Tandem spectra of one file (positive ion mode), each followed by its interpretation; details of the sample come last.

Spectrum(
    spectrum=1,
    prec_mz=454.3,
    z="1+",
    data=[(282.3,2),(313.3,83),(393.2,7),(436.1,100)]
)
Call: Best ion formula, uncertain: C21H45NO7P+. This scan alone may not settle the call. Eluted at 39.8 min. CE 35.

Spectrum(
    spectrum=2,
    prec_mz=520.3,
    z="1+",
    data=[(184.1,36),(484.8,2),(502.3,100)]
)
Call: Best ion formula, uncertain: C26H51NO7P+. This scan alone may not settle the call. Eluted at 39.8 min. CE 35.

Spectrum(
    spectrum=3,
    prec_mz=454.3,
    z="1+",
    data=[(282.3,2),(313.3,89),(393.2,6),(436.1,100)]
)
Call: Best ion formula, uncertain: C21H45NO7P+. This scan alone may not settle the call. Eluted at 39.9 min. CE 35.

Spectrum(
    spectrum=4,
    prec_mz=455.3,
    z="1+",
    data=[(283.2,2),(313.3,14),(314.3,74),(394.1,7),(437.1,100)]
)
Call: Best ion formula, uncertain: C21H45NO7P+. What was isolated is the M+1 isotope of that ion. Eluted at 39.9 min. CE 35.

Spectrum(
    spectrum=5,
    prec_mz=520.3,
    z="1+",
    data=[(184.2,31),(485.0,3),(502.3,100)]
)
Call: Best ion formula, uncertain: C26H51NO7P+. This scan alone may not settle the call. Eluted at 39.9 min. CE 35.

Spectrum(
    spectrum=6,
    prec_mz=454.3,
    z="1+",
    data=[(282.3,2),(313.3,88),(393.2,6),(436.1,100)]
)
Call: Best ion formula, uncertain: C21H45NO7P+. This scan alone may not settle the call. Eluted at 39.9 min. CE 35.

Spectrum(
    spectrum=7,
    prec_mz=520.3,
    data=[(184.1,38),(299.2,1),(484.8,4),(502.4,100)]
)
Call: Best ion formula, uncertain: C26H51NO7P+. This scan alone may not settle the call. Eluted at 39.9 min. CE 35.

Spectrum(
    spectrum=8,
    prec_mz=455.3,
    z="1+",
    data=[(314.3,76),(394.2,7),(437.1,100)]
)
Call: Best ion formula, uncertain: C21H45NO7P+. What was isolated is the M+1 isotope of that ion. Eluted at 39.9 min. CE 35.

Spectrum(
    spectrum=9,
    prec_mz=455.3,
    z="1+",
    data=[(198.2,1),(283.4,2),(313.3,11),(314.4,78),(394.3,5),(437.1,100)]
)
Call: Best ion formula, uncertain: C21H45NO7P+. What was isolated is the M+1 isotope of that ion. Eluted at 40.0 min. CE 35.

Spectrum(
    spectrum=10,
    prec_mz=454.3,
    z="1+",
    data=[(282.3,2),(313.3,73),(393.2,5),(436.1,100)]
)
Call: Best ion formula, uncertain: C21H45NO7P+. This scan alone may not settle the call. Eluted at 40.0 min. CE 35.

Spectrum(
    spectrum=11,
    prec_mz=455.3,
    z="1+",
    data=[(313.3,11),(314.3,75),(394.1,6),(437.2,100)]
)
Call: Best ion formula, uncertain: C21H45NO7P+. What was isolated is the M+1 isotope of that ion. Eluted at 40.0 min. CE 35.

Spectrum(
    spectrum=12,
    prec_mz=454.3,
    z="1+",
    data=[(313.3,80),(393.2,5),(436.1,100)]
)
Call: Best ion formula, uncertain: C21H45NO7P+. This scan alone may not settle the call. Eluted at 40.0 min. CE 35.

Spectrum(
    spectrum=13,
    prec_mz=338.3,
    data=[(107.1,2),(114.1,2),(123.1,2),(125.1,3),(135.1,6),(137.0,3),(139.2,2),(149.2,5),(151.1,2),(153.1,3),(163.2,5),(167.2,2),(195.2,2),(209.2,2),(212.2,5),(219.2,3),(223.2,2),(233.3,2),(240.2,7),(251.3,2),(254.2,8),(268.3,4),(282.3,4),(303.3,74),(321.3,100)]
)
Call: Ion formula C22H44NO+; adduct and structure open. This scan alone may not settle the call. Eluted at 40.6 min. CE 35.

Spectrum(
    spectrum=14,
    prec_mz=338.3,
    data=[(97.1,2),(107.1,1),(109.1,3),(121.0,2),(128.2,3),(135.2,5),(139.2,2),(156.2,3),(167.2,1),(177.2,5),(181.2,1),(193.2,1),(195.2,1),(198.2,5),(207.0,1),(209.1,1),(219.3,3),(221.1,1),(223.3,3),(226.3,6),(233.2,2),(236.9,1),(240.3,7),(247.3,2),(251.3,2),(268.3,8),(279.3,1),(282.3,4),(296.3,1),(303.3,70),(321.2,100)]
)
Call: Ion formula C22H44NO+; adduct and structure open. This scan alone may not settle the call. Eluted at 40.7 min. CE 35.

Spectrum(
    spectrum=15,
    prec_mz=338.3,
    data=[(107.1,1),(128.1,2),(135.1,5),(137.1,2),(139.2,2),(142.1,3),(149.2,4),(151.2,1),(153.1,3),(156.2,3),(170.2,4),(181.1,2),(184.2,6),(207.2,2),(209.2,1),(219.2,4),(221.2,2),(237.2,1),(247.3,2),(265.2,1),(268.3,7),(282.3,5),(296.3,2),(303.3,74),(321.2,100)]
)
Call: Ion formula C22H44NO+; adduct and structure open. This scan alone may not settle the call. Eluted at 40.8 min. CE 35.

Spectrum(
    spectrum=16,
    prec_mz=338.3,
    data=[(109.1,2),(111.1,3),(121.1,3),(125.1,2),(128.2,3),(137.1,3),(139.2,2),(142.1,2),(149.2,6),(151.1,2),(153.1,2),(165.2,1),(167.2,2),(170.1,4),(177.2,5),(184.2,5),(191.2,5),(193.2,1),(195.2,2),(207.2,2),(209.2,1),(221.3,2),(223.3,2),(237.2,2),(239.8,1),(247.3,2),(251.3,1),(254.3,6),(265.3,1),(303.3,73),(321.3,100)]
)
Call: Ion formula C22H44NO+; adduct and structure open. This scan alone may not settle the call. Eluted at 40.8 min. CE 35.

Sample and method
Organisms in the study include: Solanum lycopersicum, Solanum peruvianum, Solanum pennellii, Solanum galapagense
Acquired on: LTQ-FT (Thermo Fisher Scientific)
Sample: tissue: fruit; cultivar: LA0716; organism: Solanum pennellii
Dataset: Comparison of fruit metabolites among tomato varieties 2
